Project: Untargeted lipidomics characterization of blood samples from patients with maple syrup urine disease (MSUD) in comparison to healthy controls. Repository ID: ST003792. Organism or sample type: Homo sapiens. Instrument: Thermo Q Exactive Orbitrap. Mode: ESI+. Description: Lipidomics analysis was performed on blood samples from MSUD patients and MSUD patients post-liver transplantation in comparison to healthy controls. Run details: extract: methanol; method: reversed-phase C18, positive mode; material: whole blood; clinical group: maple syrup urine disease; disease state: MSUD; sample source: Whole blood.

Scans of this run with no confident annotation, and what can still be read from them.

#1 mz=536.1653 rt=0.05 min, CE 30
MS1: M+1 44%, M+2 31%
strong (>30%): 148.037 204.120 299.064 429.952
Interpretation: Likely siloxane background ion. This scan alone may not settle the call. (p = 0.93)

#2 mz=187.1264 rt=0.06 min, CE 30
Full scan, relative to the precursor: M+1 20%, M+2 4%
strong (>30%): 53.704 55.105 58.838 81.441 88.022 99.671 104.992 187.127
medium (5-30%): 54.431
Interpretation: Tentatively 3-cyclohexyl-1,1-dimethylthiourea, CN(C)C(=S)NC1CCCCC1 or a related isomer (C9H18N2S, [M+H]+). Some main peaks are unassigned, so the spectrum may be mixed.

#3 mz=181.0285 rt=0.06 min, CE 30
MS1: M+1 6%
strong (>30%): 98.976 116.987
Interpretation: Likely inorganic or metal-containing ion. This scan alone may not settle the call. (p = 0.78)
